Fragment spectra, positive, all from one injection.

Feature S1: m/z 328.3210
57.068 86
58.065 124 C3H8N+
71.086 31 C5H11+
85.102 63 C6H13+
104.070 287 C4H10NO2+
145.064 19
328.320 999 C20H42NO2+ precursor
Annotation: Likely carboxymethyl-hexadecyl-dimethylazanium, CCCCCCCCCCCCCCCC[N+](C)(C)CC(=O)[O-] or a close isomer (C20H41NO2, [M+H]+). Confidence 0.81. It comes off at 1204 s.
Structure candidates for C20H41NO2 [M+H]+, most likely first: carboxymethyl-hexadecyl-dimethylazanium, CCCCCCCCCCCCCCCC[N+](C)(C)CC(=O)[O-], p=81% | none of these, p=19%

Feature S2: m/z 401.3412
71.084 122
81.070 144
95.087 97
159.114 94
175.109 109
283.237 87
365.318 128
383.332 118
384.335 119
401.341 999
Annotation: The ion is C27H45O2+. It comes off at 1242 s.

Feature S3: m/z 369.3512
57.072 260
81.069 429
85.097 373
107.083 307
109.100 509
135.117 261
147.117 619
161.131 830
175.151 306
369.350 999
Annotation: The ion is C27H45+. It comes off at 1279 s.

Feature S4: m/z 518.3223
86.096 43 C5H12N+
104.106 405 C5H14NO+
146.981 48
184.073 999 C5H15NO4P+
459.247 153
460.251 51
Annotation: Likely formula C26H48NO7P ([M+H]+, ion C26H49NO7P+). Confidence 0.88. It comes off at 1301 s.

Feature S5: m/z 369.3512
81.072 327
83.084 699 C6H11+
95.084 595
109.101 537 C8H13+
133.101 364 C10H13+
147.117 999 C11H15+
149.131 358 C11H17+
161.132 955 C12H17+
175.147 335 C13H19+ (loss of C14H26)
369.350 618 C27H45+ precursor
Annotation: Tentatively 5-beta-cholestan-3-beta,6-beta-diol, CC(C)CCCC(C)C1CCC2C3CC(O)C4CC(O)CCC4(C)C3CCC12C or a related isomer (C27H48O2, [M+H-2H2O]+). Confidence 0.65. It comes off at 1311 s.
Structure candidates, most likely first: Cholesterol, CC(C)CCCC(C)C1CCC2C3CC=C4CC(O)CCC4(C)C3CCC12C as [M+H-H2O]+, p=30% | 5-beta-cholestan-3-beta,6-beta-diol, CC(C)CCCC(C)C1CCC2C3CC(O)C4CC(O)CCC4(C)C3CCC12C as [M+H-2H2O]+, p=5% | none of these, p=65%

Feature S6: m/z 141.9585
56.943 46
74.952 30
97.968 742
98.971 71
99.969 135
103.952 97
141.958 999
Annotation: Likely inorganic or metal-containing ion. Confidence 0.65. It comes off at 1382 s.

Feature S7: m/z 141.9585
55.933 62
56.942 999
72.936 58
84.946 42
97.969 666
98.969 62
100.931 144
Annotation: Likely inorganic or metal-containing ion. Confidence 0.80. It comes off at 1413 s.

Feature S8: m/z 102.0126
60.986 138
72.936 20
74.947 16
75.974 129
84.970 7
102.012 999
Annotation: Likely inorganic or metal-containing ion. Confidence 0.80. It comes off at 1571 s.

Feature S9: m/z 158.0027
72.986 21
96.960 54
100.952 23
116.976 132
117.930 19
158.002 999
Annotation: Likely inorganic or metal-containing ion. Confidence 0.65. It comes off at 1576 s.

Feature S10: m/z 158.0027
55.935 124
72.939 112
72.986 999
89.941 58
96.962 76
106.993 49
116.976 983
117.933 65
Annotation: Likely inorganic or metal-containing ion. Confidence 0.80. It comes off at 1637 s.

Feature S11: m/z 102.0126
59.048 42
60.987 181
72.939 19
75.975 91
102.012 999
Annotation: Likely inorganic or metal-containing ion. Confidence 0.65. It comes off at 1649 s.

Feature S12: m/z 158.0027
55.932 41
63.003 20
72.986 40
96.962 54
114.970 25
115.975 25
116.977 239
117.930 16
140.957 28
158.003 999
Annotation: Likely inorganic or metal-containing ion. Confidence 0.65. It comes off at 1667 s.

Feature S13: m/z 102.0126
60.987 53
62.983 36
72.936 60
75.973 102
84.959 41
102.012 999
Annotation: Likely inorganic or metal-containing ion. Confidence 0.80. It comes off at 1680 s.

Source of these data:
Source: Homo sapiens
Instrument: 6545 Q-TOF LC/MS
Preparation in this study: 5 million A549 cells extracted with cold methanol/water, lyophilized, redissolved in acetonitrile/water; Agilent 1290 UHPLC with Poroshell 120 SB-C18 column, Agilent 6545 Q-TOF.
Strain: A549
Material: lung cancer cell lysate
Dose: 10 uM
Time: 48 hours
Treatment: DRB18
Data set: Metabolomics Workbench ST001610 - GNPS Control (DMSO 0.1%; v/v) and 10 uM DRB18 treated A549 lung cancer cells in vitro for 48 hours
Keywords: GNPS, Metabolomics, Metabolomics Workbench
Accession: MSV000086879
